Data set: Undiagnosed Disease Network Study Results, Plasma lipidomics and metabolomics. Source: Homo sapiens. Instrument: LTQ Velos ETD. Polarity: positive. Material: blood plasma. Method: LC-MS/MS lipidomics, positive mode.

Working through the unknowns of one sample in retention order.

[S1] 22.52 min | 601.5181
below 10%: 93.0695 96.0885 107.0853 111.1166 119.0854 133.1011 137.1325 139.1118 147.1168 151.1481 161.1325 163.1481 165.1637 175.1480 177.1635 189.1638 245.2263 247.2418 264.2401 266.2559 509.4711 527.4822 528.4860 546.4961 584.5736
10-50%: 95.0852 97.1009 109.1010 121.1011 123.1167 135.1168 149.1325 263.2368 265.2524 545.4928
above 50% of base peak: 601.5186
Ion C39H69O4+, likely [M+H-H2O]+ of C39H70O5; structure open. Confidence 0.85.
Assigned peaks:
  93.0695 = C7H9+
  95.0852 = C7H11+
  97.1009 = C7H13+
  107.0853 = C8H11+
  109.1010 = C8H13+
  111.1166 = C8H15+
  119.0854 = C9H11+
  121.1011 = C9H13+
  123.1167 = C9H15+
  133.1011 = C10H13+
  135.1168 = C10H15+
  137.1325 = C10H17+
  139.1118 = C9H15O+
  147.1168 = C11H15+
  149.1325 = C11H17+
  151.1481 = C11H19+
  161.1325 = C12H17+
  163.1481 = C12H19+
  165.1637 = C12H21+
  175.1480 = C13H19+
  177.1635 = C13H21+
  189.1638 = C14H21+
  245.2263 = C18H29+
  247.2418 = C18H31+
  263.2368 = C18H31O+
  265.2524 = C18H33O+
  509.4711 = C36H61O+ (loss of C3H8O3)
  527.4822 = C36H63O2+ (loss of C3H6O2)
  545.4928 = C36H65O3+ (loss of C3H4O)
  601.5186 = C39H69O4+ precursor

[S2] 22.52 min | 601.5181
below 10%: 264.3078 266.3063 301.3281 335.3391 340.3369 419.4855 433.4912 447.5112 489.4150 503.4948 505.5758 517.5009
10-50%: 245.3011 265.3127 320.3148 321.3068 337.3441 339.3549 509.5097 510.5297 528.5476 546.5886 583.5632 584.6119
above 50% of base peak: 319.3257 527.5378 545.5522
Tentative composition C39H69O4+. A better scan would help confirm this.

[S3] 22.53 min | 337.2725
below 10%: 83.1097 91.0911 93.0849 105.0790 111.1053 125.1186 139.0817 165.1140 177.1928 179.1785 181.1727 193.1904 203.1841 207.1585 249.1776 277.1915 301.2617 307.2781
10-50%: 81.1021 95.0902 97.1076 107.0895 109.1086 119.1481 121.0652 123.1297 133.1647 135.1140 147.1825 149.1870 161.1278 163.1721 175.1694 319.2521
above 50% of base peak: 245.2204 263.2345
The ion is C21H37O3+.

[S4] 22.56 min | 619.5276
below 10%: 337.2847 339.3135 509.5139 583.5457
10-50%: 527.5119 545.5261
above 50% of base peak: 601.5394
Likely inorganic or metal-containing ion. Confidence 0.80.

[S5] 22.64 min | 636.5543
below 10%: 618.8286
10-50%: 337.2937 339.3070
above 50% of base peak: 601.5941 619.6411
Likely inorganic or metal-containing ion. Confidence 0.80.

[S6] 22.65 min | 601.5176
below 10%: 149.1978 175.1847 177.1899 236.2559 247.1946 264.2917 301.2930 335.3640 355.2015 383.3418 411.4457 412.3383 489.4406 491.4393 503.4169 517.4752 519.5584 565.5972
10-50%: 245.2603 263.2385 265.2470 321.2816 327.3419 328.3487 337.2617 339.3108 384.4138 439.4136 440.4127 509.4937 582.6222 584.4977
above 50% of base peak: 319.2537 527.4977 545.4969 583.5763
Tentative composition C39H69O4+.

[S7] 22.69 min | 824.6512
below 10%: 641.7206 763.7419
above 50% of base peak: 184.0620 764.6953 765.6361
Tentative composition C48H91NO7P+. A better scan would help confirm this.

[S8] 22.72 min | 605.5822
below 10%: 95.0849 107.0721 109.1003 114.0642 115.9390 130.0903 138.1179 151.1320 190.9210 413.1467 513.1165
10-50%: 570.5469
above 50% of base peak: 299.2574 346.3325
Likely inorganic or metal-containing ion. A better scan would help confirm this. Confidence 0.78.
